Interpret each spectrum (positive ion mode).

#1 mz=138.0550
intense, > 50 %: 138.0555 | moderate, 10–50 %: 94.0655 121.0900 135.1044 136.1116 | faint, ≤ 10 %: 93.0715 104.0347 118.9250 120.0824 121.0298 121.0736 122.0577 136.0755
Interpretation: Ion formula probably C7H8NO2+. tR 0.8 min.

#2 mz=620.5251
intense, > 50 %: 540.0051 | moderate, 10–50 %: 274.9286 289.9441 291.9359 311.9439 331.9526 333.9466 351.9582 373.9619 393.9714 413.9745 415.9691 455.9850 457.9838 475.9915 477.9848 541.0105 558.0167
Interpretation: Ion formula probably C38H70NO5+. Much of the strong signal is not assigned to this ion. tR 2.3 min.

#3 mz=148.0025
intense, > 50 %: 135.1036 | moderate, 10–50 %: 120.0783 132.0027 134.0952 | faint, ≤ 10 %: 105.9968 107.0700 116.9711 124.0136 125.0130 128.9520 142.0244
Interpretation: Ion formula probably C2H7NNaO3S+. Much of the strong signal is not assigned to this ion. tR 4.2 min.

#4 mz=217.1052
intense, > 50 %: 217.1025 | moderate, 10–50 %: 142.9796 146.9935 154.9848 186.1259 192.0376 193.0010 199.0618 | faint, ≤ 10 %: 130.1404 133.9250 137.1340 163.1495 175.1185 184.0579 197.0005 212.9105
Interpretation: No confident formula. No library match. tR 5.1 min.

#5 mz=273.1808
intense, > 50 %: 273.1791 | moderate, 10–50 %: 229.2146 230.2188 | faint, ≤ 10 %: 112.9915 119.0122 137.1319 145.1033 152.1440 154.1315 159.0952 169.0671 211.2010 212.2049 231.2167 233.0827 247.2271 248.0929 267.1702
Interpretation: Low-mass fragments fit 152.1440 C10H18N+. No confident formula. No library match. tR 11.2 min.

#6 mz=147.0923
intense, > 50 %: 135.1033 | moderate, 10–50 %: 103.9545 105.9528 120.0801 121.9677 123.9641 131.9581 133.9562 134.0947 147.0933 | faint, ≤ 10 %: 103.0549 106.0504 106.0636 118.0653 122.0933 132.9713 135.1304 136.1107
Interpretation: Ion formula probably C9H11N2+. The call may need more than this one scan. Much of the strong signal is not assigned to this ion. tR 12.9 min.

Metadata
Organism: Streptococcus mitis
Instrument: maXis
Preparation in this study: Biofilm ethyl acetate extraction, then acetonitrile/methanol; UHPLC Kinetex C18 with maXis qTOF, positive ESI, m/z 100-2000, data-dependent MS/MS.
Sample: material: biofilm extract
Title: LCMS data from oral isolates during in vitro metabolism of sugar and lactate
Keywords: oral bacteria
Repository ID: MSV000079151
